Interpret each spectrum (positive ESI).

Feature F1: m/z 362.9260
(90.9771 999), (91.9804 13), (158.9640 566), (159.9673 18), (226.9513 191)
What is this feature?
Probably not a sample metabolite as such: salt cluster ion, C5H5O10Na6+. It comes off at 7.8 min.

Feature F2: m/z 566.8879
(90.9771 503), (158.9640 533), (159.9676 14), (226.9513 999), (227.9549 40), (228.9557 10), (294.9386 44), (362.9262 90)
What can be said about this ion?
Reads as inorganic or metal-containing ion. It comes off at 7.8 min.

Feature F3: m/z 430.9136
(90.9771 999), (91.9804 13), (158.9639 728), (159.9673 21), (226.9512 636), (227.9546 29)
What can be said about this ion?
Probably not a sample metabolite as such: salt cluster ion, C6H6O12Na7+. It comes off at 7.7 min.

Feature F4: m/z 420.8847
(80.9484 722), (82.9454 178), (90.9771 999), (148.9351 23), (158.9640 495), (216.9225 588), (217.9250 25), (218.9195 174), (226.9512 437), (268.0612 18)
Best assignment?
Reads as inorganic or metal-containing ion. It comes off at 7.8 min.

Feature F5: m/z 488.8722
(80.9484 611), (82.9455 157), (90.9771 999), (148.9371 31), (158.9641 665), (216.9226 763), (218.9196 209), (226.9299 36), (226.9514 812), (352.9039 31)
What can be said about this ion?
Reads as inorganic or metal-containing ion. It comes off at 7.8 min.

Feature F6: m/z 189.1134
(104.0086 76), (107.0607 645) [C6H7N2+ (loss of C4H6N2)], (108.0571 68), (148.0868 713) [C8H10N3+ (loss of C2H3N)], (149.0839 238), (149.0905 59), (167.0063 101), (172.0868 61) [C10H10N3+ (loss of NH3)], (173.0846 73), (189.1134 999) [C10H13N4+ (precursor)]
Identity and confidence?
Ion formula probably C10H13N4+. It comes off at 7.7 min.

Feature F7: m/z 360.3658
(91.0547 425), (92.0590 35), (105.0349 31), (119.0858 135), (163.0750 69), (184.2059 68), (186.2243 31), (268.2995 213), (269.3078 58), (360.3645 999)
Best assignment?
By mass alone: 119.0858 C9H11+, 91.0547 C7H7+. Often a marker: 91.0547 (benzyl or tropylium); isomers are possible. It comes off at 7.7 min.

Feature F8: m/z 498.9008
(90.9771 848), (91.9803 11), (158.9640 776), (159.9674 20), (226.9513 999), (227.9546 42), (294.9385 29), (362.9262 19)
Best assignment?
Probably not a sample metabolite as such: salt cluster ion, C7H3O10F6Na6+. It comes off at 7.8 min.

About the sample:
Listed for the study as a whole: Homo sapiens, environmental samples
Mass spectrometer: Orbitrap (Q-Exactive)
Preparation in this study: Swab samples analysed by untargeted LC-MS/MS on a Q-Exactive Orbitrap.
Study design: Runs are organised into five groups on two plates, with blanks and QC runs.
Sample: material: swab
